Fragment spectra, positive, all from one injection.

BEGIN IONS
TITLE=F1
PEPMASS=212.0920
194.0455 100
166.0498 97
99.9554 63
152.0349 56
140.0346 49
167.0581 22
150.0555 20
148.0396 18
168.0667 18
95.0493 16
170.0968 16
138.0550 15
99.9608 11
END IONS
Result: Ion formula C10H14NO4+; adduct and structure open. Estimated probability 0.99. Retention 137 s.
Assigned peaks: 95.0493 = C6H7O+; 138.0550 = C7H8NO2+ loss of C3H6O2; 140.0346 = C6H6NO3+ loss of C4H8O; 148.0396 = C8H6NO2+ loss of C2H8O2; 150.0555 = C8H8NO2+ loss of C2H6O2; 152.0349 = C7H6NO3+ loss of C3H8O; 166.0498 = C8H8NO3+ loss of C2H6O; 167.0581 = C8H9NO3+•; 168.0667 = C8H10NO3+ loss of C2H4O

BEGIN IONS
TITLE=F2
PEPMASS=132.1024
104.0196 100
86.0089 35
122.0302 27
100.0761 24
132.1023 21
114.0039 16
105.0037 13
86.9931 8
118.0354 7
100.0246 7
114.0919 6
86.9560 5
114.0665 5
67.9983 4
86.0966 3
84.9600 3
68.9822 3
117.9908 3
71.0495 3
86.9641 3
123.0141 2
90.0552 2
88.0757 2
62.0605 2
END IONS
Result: Ion C6H14NO2+, likely [M+H]+ of C6H13NO2; structure open. Much of the strong signal is not assigned to this ion. Retention 174 s.

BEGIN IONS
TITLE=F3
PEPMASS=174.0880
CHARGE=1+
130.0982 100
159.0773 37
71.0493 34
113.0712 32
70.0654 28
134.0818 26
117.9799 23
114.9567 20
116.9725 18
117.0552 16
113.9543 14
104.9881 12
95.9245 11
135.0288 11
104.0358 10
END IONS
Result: Tentative composition C6H12N3O3+. Estimated probability 0.71. Retention 109 s.
Chance of each structure for C6H11N3O3 [M+H]+: 2-oxoarginine, N=C(N)NCCCC(=O)C(=O)O: 0.33; other: 0.67
Assigned peaks: 70.0654 = C4H8N+; 71.0493 = C4H7O+; 113.0712 = C5H9N2O+ loss of CH3NO2; 117.0552 = C5H9O3+ loss of CH3N3; 130.0982 = C5H12N3O+ loss of CO2; 134.0818 = C5H12NO3+ loss of CN2

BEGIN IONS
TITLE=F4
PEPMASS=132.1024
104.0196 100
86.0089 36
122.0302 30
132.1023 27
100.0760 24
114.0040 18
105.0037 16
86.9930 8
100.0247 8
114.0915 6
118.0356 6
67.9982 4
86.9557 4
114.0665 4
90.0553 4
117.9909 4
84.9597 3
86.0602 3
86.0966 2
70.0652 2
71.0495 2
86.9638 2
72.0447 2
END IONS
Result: Ion C6H14NO2+, likely [M+H]+ of C6H13NO2; structure open. Much of the strong signal is not assigned to this ion. Retention 177 s.

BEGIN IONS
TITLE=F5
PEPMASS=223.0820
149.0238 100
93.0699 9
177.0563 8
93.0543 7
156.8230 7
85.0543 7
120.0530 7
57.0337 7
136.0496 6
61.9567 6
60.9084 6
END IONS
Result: Small ions: 57.0337 C3H5O+. Formula: undetermined. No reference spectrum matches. Retention 127 s.

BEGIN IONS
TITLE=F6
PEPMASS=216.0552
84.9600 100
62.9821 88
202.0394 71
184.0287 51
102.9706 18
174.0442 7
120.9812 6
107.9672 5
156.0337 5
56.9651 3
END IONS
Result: Reads as calcium adduct ion (CaC7H14NO4+). Estimated probability 0.68. Retention 166 s.

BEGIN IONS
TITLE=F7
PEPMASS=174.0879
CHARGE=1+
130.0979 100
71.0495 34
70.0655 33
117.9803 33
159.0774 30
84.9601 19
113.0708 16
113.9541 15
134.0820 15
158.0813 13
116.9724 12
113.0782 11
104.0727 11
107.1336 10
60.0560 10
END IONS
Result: Tentative composition C6H12N3O3+. Estimated probability 0.71. Retention 99 s.
Chance of each structure for C6H11N3O3 [M+H]+: 2-oxoarginine, N=C(N)NCCCC(=O)C(=O)O: 0.33; other: 0.67
Assigned peaks: 70.0655 = C4H8N+; 71.0495 = C4H7O+; 113.0708 = C5H9N2O+ loss of CH3NO2; 130.0979 = C5H12N3O+ loss of CO2; 134.0820 = C5H12NO3+ loss of CN2

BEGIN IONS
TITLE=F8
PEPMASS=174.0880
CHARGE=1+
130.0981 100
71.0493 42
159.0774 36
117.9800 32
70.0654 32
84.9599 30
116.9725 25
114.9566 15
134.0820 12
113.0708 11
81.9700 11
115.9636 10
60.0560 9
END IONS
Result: Tentative composition C6H12N3O3+. Estimated probability 0.71. Retention 24 s.
Chance of each structure for C6H11N3O3 [M+H]+: 2-oxoarginine, N=C(N)NCCCC(=O)C(=O)O: 0.33; other: 0.67
Assigned peaks: 70.0654 = C4H8N+; 71.0493 = C4H7O+; 113.0708 = C5H9N2O+ loss of CH3NO2; 130.0981 = C5H12N3O+ loss of CO2; 134.0820 = C5H12NO3+ loss of CN2

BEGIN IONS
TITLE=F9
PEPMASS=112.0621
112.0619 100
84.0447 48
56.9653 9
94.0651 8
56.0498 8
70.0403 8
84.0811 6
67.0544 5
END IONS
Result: Ion formula C3H6N5+; adduct and structure open. Retention 177 s.

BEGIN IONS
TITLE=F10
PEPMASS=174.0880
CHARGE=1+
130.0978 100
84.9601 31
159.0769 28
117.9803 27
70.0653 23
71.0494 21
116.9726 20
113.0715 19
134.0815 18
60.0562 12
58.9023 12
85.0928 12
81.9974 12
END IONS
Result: Tentative composition C6H12N3O3+. Estimated probability 0.71. Retention 50 s.
Chance of each structure for C6H11N3O3 [M+H]+: 2-oxoarginine, N=C(N)NCCCC(=O)C(=O)O: 0.33; other: 0.67
Assigned peaks: 70.0653 = C4H8N+; 71.0494 = C4H7O+; 113.0715 = C5H9N2O+ loss of CH3NO2; 130.0978 = C5H12N3O+ loss of CO2; 134.0815 = C5H12NO3+ loss of CN2

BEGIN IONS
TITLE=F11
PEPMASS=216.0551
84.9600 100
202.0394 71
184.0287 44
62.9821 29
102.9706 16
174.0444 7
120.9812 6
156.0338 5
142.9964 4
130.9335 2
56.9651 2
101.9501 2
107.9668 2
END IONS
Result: Reads as calcium adduct ion (CaC7H14NO4+). Estimated probability 0.68. Retention 176 s.

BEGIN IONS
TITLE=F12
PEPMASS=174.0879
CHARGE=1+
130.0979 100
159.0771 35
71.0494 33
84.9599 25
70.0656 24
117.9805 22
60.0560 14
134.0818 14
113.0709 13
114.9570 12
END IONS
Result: Tentative composition C6H12N3O3+. Estimated probability 0.71. Retention 93 s.
Chance of each structure for C6H11N3O3 [M+H]+: 2-oxoarginine, N=C(N)NCCCC(=O)C(=O)O: 0.33; other: 0.67
Assigned peaks: 70.0656 = C4H8N+; 71.0494 = C4H7O+; 113.0709 = C5H9N2O+ loss of CH3NO2; 130.0979 = C5H12N3O+ loss of CO2; 134.0818 = C5H12NO3+ loss of CN2

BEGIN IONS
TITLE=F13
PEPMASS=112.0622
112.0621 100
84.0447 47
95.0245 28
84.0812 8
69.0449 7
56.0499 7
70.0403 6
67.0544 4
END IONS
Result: Ion formula C3H6N5+; adduct and structure open. Retention 132 s.

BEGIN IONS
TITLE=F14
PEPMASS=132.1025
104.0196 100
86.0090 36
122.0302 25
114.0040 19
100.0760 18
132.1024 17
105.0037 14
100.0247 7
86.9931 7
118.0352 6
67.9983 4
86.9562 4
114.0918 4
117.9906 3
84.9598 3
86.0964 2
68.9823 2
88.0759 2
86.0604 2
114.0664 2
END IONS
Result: Ion C6H14NO2+, likely [M+H]+ of C6H13NO2; structure open. Much of the strong signal is not assigned to this ion. Retention 171 s.

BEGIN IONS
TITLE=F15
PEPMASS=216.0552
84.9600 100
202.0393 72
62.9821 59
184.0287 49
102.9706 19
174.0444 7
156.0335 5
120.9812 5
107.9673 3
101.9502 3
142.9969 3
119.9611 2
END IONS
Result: Reads as calcium adduct ion (CaC7H14NO4+). Estimated probability 0.68. Retention 170 s.

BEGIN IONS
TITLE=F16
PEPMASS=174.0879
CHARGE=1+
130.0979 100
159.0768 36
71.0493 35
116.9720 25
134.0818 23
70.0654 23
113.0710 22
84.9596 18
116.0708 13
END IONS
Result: Tentative composition C6H12N3O3+. Estimated probability 0.71. Retention 70 s.
Chance of each structure for C6H11N3O3 [M+H]+: 2-oxoarginine, N=C(N)NCCCC(=O)C(=O)O: 0.33; other: 0.67
Assigned peaks: 70.0654 = C4H8N+; 71.0493 = C4H7O+; 113.0710 = C5H9N2O+ loss of CH3NO2; 116.0708 = C5H10NO2+ loss of CH2N2O; 130.0979 = C5H12N3O+ loss of CO2; 134.0818 = C5H12NO3+ loss of CN2

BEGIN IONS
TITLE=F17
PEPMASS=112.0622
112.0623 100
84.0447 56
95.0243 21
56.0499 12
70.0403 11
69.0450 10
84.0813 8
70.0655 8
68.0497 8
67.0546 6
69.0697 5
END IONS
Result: Ion formula C3H6N5+; adduct and structure open. Retention 138 s.

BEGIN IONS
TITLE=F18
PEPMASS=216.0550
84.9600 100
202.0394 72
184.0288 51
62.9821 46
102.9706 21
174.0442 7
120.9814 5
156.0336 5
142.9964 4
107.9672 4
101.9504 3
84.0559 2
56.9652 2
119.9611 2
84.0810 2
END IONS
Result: Reads as calcium adduct ion (CaC7H14NO4+). Estimated probability 0.68. Retention 173 s.

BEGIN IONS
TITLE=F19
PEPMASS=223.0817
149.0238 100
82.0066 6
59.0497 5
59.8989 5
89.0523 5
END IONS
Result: Tentative composition C8H15O7+. Retention 102 s.

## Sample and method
Acquired on: Q Exactive
Preparation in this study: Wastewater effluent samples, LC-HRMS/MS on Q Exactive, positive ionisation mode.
This injection: material: wastewater effluent; method: positive mode LC-MS/MS Q Exactive
Dataset: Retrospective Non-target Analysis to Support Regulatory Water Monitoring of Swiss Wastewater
